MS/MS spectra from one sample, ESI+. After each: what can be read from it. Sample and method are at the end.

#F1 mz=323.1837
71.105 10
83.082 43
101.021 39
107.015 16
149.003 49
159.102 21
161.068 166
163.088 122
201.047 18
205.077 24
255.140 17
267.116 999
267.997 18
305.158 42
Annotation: Tentative composition C18H27O5+. A better scan would help confirm this. Some main peaks are unassigned, so the spectrum may be mixed. Retention time: 638 s.

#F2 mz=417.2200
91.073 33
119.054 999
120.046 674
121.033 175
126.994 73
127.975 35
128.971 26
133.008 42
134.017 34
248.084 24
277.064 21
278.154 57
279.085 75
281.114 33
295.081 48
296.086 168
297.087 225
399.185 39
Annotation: Tentative composition C23H33N2O3S+. A better scan would help confirm this. Some main peaks are unassigned, so the spectrum may be mixed. Retention time: 598 s.

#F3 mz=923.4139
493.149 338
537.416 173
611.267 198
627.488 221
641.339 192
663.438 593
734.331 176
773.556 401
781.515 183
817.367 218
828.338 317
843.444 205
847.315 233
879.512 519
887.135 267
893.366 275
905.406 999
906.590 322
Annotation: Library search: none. Formula: undetermined. Precursor loses H2O to 905.406, HPO3 to 843.444. Retention time: 613 s.

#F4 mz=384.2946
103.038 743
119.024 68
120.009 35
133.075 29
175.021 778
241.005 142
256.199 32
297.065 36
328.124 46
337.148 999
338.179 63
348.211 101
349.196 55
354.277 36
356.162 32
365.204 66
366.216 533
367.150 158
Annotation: Tentative composition C18H42NO7+. A better scan would help confirm this. Some main peaks are unassigned, so the spectrum may be mixed. Retention time: 695 s.

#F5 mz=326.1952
100.112 210
165.090 175 C10H13O2+
166.094 73
208.169 700 C13H22NO+
209.114 101
209.173 140
226.180 999 C13H24NO2+
227.183 269
269.131 196
270.134 259 C13H20NO5+ loss of C4H8
297.009 120
307.130 81
307.169 157
308.172 156
308.257 334
309.262 170
311.941 135
313.003 90
Annotation: Tentative composition C17H28NO5+. A better scan would help confirm this. Retention time: 592 s.

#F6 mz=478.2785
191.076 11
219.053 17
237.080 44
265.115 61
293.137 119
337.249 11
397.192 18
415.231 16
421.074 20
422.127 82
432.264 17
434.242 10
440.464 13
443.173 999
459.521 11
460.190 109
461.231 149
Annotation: Ion formula C26H40NO7+; adduct and structure open. A better scan would help confirm this. Some main peaks are unassigned, so the spectrum may be mixed. Retention time: 696 s.

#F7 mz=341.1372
91.040 227 C3H7O3+
107.005 50
113.014 81
128.989 59
147.035 37
171.027 57 C7H7O5+
172.989 138
179.015 219
181.074 195
197.058 115 C13H9O2+
217.044 35
219.057 92
221.042 57 C11H9O5+
235.059 999 C12H11O5+
249.007 101
285.127 46
295.111 65
323.159 311
Annotation: Tentative composition C20H21O5+. A better scan would help confirm this. Retention time: 617 s.

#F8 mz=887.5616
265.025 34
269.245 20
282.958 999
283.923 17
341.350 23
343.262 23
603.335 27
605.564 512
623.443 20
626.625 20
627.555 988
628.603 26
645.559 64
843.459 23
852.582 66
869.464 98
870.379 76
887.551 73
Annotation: Tentative composition C47H84O13P+. A better scan would help confirm this. Retention time: 694 s.

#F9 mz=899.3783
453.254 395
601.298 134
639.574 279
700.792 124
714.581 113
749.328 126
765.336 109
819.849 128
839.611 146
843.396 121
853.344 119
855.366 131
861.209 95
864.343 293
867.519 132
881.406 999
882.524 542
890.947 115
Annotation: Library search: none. Formula: undetermined. Precursor loses H2O + NH3 to 864.343, C2H6O to 853.344. Retention time: 614 s.

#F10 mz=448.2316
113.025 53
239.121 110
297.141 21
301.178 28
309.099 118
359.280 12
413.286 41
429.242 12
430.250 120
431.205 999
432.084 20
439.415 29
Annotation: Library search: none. Formula candidates: C21H38NO7S+ 0.12. Precursor loses NH3 to 431.205. Low-mass fragments fit 113.025 C5H5O3+. Retention time: 603 s.

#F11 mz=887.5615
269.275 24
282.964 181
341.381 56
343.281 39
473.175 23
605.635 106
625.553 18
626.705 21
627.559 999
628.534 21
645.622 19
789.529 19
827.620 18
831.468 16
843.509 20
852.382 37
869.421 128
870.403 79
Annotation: C45H85NaO13P+; most likely C45H85O13P as [M+Na]+. No structure assigned. Class: Glycerophospholipids. A better scan would help confirm this. Retention time: 628 s.

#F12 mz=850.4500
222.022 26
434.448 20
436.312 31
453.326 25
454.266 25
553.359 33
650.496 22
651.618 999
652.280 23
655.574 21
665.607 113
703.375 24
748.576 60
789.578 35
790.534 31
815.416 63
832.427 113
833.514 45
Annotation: Tentative composition C42H69NNaO15+. A better scan would help confirm this. Some main peaks are unassigned, so the spectrum may be mixed. Retention time: 650 s.

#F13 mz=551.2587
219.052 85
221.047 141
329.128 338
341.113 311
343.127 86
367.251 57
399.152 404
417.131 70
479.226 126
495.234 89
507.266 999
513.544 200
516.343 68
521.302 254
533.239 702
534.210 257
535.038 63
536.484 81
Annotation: Tentative composition C30H40NaO8+. A better scan would help confirm this. Retention time: 675 s.

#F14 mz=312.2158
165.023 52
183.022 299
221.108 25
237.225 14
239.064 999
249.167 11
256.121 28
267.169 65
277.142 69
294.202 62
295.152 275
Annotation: Ion formula C17H30NO4+; adduct and structure open. A better scan would help confirm this. Some main peaks are unassigned, so the spectrum may be mixed. Retention time: 675 s.

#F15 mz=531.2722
119.057 335
133.044 310
151.018 34
157.069 42
199.092 41
217.085 56 C13H13O3+
235.169 656 C15H23O2+
237.161 93 C18H21+
243.118 314 C19H15+
245.124 41
247.075 58 C17H11O2+
261.099 111
277.114 40
279.122 161 C15H19O5+
295.118 42 C15H19O6+
307.121 707
397.224 538
411.219 999 C25H31O5+
Annotation: Tentative composition C33H39O6+. This ion alone may not settle the call. Retention time: 631 s.

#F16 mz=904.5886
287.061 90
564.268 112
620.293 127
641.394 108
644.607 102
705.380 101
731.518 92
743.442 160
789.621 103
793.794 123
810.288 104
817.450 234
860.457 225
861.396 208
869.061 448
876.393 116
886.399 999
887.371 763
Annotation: Tentative composition C47H87NO13P+. Some main peaks are unassigned, so the spectrum may be mixed. Retention time: 619 s.

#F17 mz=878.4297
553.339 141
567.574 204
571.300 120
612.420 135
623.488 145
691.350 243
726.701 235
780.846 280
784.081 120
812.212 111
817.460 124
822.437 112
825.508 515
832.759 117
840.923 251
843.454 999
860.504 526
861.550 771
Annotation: Tentative composition C48H64NO14+. This ion alone may not settle the call. Some main peaks are unassigned, so the spectrum may be mixed. Retention time: 602 s.

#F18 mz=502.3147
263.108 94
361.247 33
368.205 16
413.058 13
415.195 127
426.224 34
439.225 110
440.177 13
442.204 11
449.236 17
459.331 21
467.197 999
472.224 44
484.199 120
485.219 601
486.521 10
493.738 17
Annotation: Ion formula C29H44NO6+; adduct and structure open. A better scan would help confirm this. Some main peaks are unassigned, so the spectrum may be mixed. Retention time: 600 s.

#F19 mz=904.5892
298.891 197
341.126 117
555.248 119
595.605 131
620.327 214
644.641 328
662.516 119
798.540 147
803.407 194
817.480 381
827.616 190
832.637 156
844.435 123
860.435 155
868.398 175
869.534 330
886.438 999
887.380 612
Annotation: Tentative composition C47H87NO13P+. Retention time: 689 s.

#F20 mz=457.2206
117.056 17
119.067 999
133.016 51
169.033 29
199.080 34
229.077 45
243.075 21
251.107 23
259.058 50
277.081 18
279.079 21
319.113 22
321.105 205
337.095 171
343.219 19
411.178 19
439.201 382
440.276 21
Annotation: Tentative composition C26H33O7+. This ion alone may not settle the call. Some main peaks are unassigned, so the spectrum may be mixed. Retention time: 680 s.

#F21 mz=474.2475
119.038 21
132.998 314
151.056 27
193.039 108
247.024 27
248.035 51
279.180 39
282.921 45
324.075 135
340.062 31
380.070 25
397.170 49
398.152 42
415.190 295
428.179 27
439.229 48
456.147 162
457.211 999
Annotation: Tentative composition C26H36NO7+. A better scan would help confirm this. Some main peaks are unassigned, so the spectrum may be mixed. Retention time: 685 s.

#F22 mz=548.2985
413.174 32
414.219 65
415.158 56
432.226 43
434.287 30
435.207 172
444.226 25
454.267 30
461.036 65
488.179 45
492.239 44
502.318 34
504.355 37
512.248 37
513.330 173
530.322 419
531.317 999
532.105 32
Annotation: Tentative composition C33H42NO6+. A better scan would help confirm this. Some main peaks are unassigned, so the spectrum may be mixed. Retention time: 638 s.

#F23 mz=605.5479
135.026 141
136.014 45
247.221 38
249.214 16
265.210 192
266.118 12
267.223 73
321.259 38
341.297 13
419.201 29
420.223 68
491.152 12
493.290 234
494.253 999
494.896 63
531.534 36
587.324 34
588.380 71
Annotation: Tentative composition C39H73O4+. A better scan would help confirm this. Some main peaks are unassigned, so the spectrum may be mixed. Retention time: 669 s.

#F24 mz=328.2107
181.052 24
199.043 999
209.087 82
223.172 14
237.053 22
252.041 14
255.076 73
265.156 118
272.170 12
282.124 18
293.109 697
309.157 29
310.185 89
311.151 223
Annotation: Ion formula C17H30NO5+; adduct and structure open. A better scan would help confirm this. Some main peaks are unassigned, so the spectrum may be mixed. Retention time: 607 s.

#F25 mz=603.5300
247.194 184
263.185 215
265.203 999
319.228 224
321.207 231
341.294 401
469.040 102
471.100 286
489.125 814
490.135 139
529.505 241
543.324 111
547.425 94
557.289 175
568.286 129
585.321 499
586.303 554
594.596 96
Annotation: Tentative composition C39H71O4+. A better scan would help confirm this. Some main peaks are unassigned, so the spectrum may be mixed. Retention time: 621 s.

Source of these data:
Source: Homo sapiens
MS platform: LTQ Orbitrap Velos
Preparation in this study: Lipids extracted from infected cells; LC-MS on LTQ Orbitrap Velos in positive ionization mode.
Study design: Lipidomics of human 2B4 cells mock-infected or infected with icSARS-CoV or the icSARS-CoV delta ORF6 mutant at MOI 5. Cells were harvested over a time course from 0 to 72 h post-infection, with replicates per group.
Material: cells
Treatment: mock infection
Strain: 2B4
Time: 60 h post-infection
Method: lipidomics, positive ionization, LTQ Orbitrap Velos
Dose: MOI 5
Title: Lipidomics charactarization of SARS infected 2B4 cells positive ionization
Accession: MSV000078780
